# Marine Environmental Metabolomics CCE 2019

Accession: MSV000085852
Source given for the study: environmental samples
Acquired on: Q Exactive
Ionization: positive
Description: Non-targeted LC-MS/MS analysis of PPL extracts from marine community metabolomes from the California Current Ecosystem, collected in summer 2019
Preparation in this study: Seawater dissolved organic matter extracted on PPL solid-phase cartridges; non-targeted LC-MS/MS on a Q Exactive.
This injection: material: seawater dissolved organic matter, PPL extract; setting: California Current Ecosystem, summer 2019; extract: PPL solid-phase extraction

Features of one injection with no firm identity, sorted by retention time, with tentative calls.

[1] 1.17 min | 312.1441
5 to 30%: [245.066 248.129 [C14H18NO3+ (loss of CH2O2 + H2O)] 127.039 [C6H7O3+] 139.039 [C7H7O3+] 161.096 [C11H13O+] 294.135 [C15H20NO5+ (loss of H2O)] 181.049 294.097]
over 30%: [312.144 [C15H22NO6+ (precursor)] 266.140 [C14H20NO4+ (loss of CH2O2)]]
Interpretation: C15H22NO6+; most likely C15H21NO6 as [M+H]+. No structure assigned. Estimated probability 0.88.

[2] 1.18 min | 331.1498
5 to 30%: [316.126 256.106 [C11H16N2O5+•] 257.113 [C11H17N2O5+ (loss of C3H6O2)] 285.109 [C12H17N2O6+ (loss of C2H6O)] 129.102 [C6H13N2O+] 147.076 [C5H11N2O3+] 130.050 [C5H8NO3+] 209.092 [C10H13N2O3+] 84.081 [C5H10N+]]
over 30%: [331.152 [C14H23N2O7+ (precursor)]]
Interpretation: Best ion formula, uncertain: C14H23N2O7+. A better scan would help confirm this. Estimated probability 0.82.

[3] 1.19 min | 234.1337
over 30%: [99.045 [C5H7O2+] 125.060 [C7H9O2+] 202.107 [C9H16NO4+ (loss of CH4O)] 167.070 [C9H11O3+ (loss of CH9NO2)] 142.086 [C7H12NO2+ (loss of C3H8O3)] 100.076 [C5H10NO+] 83.050 [C5H7O+] 111.044 [C6H7O2+] 184.097 [C9H14NO3+ (loss of CH6O2)] 136.062]
Interpretation: Tentatively N-(4-hydroxy-2,5-dimethoxy-6-methyloxan-3-yl)acetamide, COC1OC(C)C(OC)C(O)C1NC(C)=O or a related isomer (C10H19NO5, [M+H]+). Likely class: Organooxygen compounds. Estimated probability 0.50.

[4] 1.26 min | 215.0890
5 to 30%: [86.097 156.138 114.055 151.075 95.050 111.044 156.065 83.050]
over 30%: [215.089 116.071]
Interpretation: No confident formula. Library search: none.

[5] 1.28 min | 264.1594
5 to 30%: [232.118 126.055 [C6H8NO2+] 111.044 [C6H7O2+] 144.066 [C6H10NO3+] 128.071 [C6H10NO2+] 104.071 [C4H10NO2+] 84.045 [C4H6NO+] 83.050 [C5H7O+] 214.107]
over 30%: [264.160 [C15H22NO3+ (precursor)]]
Interpretation: Composition C15H22NO3+; not identified further. Estimated probability 0.97.

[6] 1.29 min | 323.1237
5 to 30%: [305.149 277.118 85.029 [C4H5O2+] 291.098 [C14H15N2O5+ (loss of CH4O)] 111.044 [C6H7O2+] 261.123 306.099 287.102]
over 30%: [323.124 [C15H19N2O6+ (precursor)] 305.113]
Interpretation: Best ion formula, uncertain: C15H19N2O6+. A better scan would help confirm this. Estimated probability 0.90.

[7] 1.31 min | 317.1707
up to 5%: [209.092]
5 to 30%: [317.173 [C14H25N2O6+ (precursor)] 186.100 230.090]
over 30%: [245.113 [C10H17N2O5+ (loss of C4H8O)]]
Interpretation: C14H25N2O6+; most likely C14H24N2O6 as [M+H]+. No structure assigned. Likely class: Carboxylic acids and derivatives. Estimated probability 0.73.

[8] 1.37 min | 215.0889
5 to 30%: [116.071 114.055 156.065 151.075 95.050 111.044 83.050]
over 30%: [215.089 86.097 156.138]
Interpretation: No confident formula. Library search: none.
